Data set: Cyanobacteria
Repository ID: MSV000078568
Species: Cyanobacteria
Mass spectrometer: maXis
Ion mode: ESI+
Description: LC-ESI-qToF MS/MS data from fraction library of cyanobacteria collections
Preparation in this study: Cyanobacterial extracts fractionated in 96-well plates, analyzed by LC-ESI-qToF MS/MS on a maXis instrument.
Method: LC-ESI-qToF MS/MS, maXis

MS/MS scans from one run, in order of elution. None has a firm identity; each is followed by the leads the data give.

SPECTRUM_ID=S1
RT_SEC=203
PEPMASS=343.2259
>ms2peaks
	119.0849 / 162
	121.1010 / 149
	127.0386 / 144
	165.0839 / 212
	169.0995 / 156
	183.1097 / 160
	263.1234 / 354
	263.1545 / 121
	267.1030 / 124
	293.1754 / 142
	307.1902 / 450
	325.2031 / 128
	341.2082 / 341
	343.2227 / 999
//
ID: Ion formula probably C20H32NaO3+. Another ion of the same compound would help confirm this.

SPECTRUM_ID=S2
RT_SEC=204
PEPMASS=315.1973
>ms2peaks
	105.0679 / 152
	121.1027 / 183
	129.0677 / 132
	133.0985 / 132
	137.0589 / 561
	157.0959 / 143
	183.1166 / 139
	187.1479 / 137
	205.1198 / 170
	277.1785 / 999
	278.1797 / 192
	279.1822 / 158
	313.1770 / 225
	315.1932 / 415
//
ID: Ion formula probably C20H27O3+. Confidence 0.57.
Peak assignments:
105.0679 C8H9+
121.1027 C9H13+
137.0589 C8H9O2+
183.1166 C14H15+
187.1479 C14H19+
205.1198 C13H17O2+
277.1785 C17H25O3+ (loss of C3H2)
315.1932 C20H27O3+ precursor

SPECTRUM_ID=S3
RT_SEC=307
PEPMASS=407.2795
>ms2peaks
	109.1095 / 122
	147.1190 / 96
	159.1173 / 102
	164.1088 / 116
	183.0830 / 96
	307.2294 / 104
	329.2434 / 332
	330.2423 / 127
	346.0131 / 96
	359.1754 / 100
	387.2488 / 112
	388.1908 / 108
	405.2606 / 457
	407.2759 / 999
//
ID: Ion formula probably C24H39O5+.

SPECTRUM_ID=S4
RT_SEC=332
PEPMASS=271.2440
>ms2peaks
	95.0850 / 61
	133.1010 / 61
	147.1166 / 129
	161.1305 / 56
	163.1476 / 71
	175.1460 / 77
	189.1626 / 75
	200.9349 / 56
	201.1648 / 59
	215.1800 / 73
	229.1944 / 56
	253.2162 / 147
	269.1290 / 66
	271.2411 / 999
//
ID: Ion formula probably C20H31+. Confidence 0.59.
Peak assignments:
95.0850 C7H11+
133.1010 C10H13+
147.1166 C11H15+
161.1305 C12H17+
163.1476 C12H19+
175.1460 C13H19+ (loss of C7H12)
189.1626 C14H21+ (loss of C6H10)
201.1648 C15H21+ (loss of C5H10)
215.1800 C16H23+ (loss of C4H8)
229.1944 C17H25+ (loss of C3H6)
271.2411 C20H31+ precursor

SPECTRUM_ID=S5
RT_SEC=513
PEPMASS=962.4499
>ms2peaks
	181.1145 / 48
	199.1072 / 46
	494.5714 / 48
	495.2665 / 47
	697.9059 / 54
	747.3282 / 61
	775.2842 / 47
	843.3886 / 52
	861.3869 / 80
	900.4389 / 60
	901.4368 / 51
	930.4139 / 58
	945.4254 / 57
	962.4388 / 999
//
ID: [M+Na]+ of C45H73N5O10S3; a weak lead is Hoiamide B, CCCC(C)C(O)C(C)C1OC(=O)C(C(C)O)NC(=O)C(C(C)CC)OC(=O)C(C)C(O)C(C(C)CC)NC(=O)C2(C)CSC(=N2)C2(C)CSC(=N2)c2csc(n2)CC(OC)C1C or something close to it. Another ion of the same compound would help confirm this. Confidence 0.52.
Peak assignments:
775.2842 C35H52N4NaO8S3+
901.4368 C44H70N4NaO10S2+ (loss of CH3NS)
930.4139 C44H69N5NaO9S3+ (loss of CH4O)
945.4254 C45H70N4NaO10S3+ (loss of NH3)
962.4388 C45H73N5NaO10S3+ precursor
